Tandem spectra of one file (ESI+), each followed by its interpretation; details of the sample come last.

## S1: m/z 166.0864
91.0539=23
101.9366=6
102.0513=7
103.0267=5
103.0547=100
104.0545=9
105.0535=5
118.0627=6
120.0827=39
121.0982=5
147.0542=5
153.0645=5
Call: Best ion formula, uncertain: C9H12NO2+. May be an in-source fragment. Confidence 0.59. Observed at 1.0 min.
Assigned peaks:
- 91.0539 = C7H7+ (loss of C2H5NO2)
- 103.0547 = C8H7+ (loss of CH5NO2)

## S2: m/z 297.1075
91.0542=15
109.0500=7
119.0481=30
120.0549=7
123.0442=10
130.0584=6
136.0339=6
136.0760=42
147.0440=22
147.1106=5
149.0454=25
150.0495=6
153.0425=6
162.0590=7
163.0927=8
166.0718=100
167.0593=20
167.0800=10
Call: Fragments with one fitting formula: 166.0718 C6H8N5O+, 149.0454 C6H5N4O+, 136.0760 C8H10NO+, 123.0442 C7H7O2+, 120.0549 C6H6N3+, 91.0542 C7H7+. Often a marker: 136.0760 (tyrosine immonium); isomers are possible. Observed at 1.0 min.

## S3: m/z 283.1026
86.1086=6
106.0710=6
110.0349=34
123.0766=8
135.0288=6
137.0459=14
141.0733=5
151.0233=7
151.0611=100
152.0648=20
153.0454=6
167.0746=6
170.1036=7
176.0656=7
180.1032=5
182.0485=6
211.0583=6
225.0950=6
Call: Best ion formula, uncertain: C11H15N4O5+. This scan alone may not settle the call. Confidence 0.86. Observed at 1.2 min.
Assigned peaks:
- 110.0349 = C4H4N3O+
- 123.0766 = C3H11N2O3+
- 135.0288 = C4H7O5+
- 137.0459 = C5H5N4O+
- 151.0611 = C6H7N4O+
- 176.0656 = C5H10N3O4+
Ranked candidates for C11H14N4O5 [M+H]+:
- 1-Methylinosine, Cn1cnc2c(ncn2C2OC(CO)C(O)C2O)c1=O 10%
- other 90%

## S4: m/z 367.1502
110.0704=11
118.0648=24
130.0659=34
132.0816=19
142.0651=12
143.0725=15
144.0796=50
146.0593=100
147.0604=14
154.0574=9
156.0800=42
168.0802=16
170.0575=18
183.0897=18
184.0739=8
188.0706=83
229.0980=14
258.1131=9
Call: Tentatively 1-beta-D-Glucopyranosyl-L-tryptophan, NC(Cc1cn(C2OC(CO)C(O)C(O)C2O)c2ccccc12)C(=O)O (C17H22N2O7, [M+H]+). Class: Nucleoside and nucleotide analogues. Confidence 0.68. Observed at 2.3 min.
Assigned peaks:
- 118.0648 = C8H8N+
- 142.0651 = C10H8N+
- 143.0725 = C10H9N+•
- 144.0796 = C10H10N+
- 146.0593 = C9H8NO+
- 156.0800 = C11H10N+
- 168.0802 = C12H10N+
- 170.0575 = C8H10O4+•
- 188.0706 = C11H10NO2+
- 258.1131 = C15H16NO3+
Ranked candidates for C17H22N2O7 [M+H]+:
- 1-beta-D-Glucopyranosyl-L-tryptophan, NC(Cc1cn(C2OC(CO)C(O)C(O)C2O)c2ccccc12)C(=O)O 68%
- Tryptophan 2-C-mannoside, NC(Cc1c(C2OC(CO)C(O)C(O)C2O)[nH]c2ccccc12)C(=O)O 9%
- other 23%

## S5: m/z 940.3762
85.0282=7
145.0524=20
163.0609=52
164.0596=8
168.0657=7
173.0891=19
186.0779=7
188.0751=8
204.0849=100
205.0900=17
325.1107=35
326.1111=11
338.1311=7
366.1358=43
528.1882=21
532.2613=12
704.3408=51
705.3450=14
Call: Fragments with one fitting formula: 168.0657 C8H10NO3+, 85.0282 C4H5O2+. Observed at 2.5 min.

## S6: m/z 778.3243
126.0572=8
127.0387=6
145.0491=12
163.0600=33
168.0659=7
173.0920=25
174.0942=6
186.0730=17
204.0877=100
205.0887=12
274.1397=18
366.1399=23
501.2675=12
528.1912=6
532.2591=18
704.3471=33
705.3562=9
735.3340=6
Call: Fragments with one fitting formula: 173.0920 C7H13N2O3+, 168.0659 C8H10NO3+, 163.0600 C6H11O5+, 127.0387 C6H7O3+. Often a marker: 163.0600 (hexose oxonium); isomers are possible. Observed at 2.5 min.

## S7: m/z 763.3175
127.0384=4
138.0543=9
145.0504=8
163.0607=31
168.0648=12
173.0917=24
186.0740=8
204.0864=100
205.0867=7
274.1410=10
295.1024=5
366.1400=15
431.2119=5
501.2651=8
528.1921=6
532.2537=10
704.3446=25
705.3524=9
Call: Fragments with one fitting formula: 173.0917 C7H13N2O3+, 145.0504 C7H5N4+. Observed at 2.5 min.

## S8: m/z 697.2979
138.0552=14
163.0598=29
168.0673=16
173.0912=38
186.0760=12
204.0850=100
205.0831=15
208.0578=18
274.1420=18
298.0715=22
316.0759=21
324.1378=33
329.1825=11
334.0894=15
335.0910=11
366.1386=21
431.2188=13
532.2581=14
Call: Fragments with one fitting formula: 173.0912 C7H13N2O3+, 163.0598 C6H11O5+, 138.0552 C7H8NO2+. Often a marker: 163.0598 (hexose oxonium); isomers are possible. Observed at 2.6 min.

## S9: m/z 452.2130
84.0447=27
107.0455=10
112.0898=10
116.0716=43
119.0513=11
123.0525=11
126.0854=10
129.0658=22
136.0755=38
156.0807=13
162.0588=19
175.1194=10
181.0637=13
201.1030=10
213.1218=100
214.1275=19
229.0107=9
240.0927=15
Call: Fragments with one fitting formula: 156.0807 C11H10N+, 136.0755 C8H10NO+, 129.0658 C5H9N2O2+, 84.0447 C4H6NO+. Often a marker: 136.0755 (tyrosine immonium), 84.0447 (glutamate or glutamine fragment); isomers are possible. Observed at 2.6 min.

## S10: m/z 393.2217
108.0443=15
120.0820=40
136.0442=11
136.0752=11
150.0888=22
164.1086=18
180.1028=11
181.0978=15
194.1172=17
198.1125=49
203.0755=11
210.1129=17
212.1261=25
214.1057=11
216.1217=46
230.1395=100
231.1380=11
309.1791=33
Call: Fragments with one fitting formula: 136.0752 C8H10NO+, 108.0443 C6H6NO+. Observed at 2.7 min.

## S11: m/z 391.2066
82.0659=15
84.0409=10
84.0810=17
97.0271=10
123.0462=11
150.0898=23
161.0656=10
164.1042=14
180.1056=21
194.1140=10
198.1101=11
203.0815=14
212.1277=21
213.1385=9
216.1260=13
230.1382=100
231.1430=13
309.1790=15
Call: Fragments with one fitting formula: 84.0810 C5H10N+. Often a marker: 84.0810 (lysine or pipecolate immonium); isomers are possible. Observed at 2.7 min.

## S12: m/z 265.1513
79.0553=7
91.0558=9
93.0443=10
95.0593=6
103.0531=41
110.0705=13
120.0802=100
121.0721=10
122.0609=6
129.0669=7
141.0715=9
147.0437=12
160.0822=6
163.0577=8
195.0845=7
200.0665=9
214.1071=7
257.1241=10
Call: No annotation. Observed at 2.8 min.

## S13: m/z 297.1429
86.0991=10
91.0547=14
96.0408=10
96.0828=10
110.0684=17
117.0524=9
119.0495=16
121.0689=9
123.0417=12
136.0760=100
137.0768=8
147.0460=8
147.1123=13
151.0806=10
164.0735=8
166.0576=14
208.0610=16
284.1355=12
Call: Fragments with one fitting formula: 147.1123 C6H15N2O2+, 136.0760 C8H10NO+, 91.0547 C7H7+. Often a marker: 136.0760 (tyrosine immonium); isomers are possible. Observed at 2.8 min.

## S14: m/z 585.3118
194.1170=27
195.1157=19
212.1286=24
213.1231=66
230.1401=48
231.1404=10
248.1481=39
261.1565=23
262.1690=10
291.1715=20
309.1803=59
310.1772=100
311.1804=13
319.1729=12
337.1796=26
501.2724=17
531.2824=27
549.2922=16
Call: Ion C27H45N4O10+, likely [M+H]+ of C27H44N4O10; structure open. Confidence 0.82. Observed at 2.8 min.
Assigned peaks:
- 194.1170 = C11H16NO2+
- 195.1157 = C15H15+
- 212.1286 = C11H18NO3+
- 213.1231 = C10H17N2O3+
- 230.1401 = C14H18N2O+•
- 248.1481 = C11H22NO5+
- 291.1715 = C19H21N3+•
- 309.1803 = C16H25N2O4+
- 531.2824 = C27H39N4O7+ (loss of 3 H2O)
- 549.2922 = C27H41N4O8+ (loss of 2 H2O)
Ranked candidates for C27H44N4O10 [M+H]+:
- CC(C)CC(NCC(=O)C(O)C(O)C(O)CO)C(=O)N1CCCC1C(=O)N1CCCC1C(=O)N1CCCC1C(=O)O (in silico) 11%
- CCC(C)C(NCC(=O)C(O)C(O)C(O)CO)C(=O)N1CCCC1C(=O)N1CCCC1C(=O)N1CCCC1C(=O)O (in silico) 3%
- other 86%

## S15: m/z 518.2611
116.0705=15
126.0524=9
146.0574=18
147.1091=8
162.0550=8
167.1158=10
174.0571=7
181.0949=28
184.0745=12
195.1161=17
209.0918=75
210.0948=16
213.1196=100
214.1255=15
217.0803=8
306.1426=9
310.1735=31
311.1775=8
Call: Fragments with one fitting formula: 116.0705 C5H10NO2+. Observed at 2.9 min.

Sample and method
Source: Mus musculus
Instrument: maXis
Preparation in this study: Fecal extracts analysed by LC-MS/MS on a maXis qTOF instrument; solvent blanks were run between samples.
Material: feces
Treatment: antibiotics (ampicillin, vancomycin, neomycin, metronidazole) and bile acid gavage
Time: 48 hours
Method: maXis qTOF, LC-MS/MS
Project: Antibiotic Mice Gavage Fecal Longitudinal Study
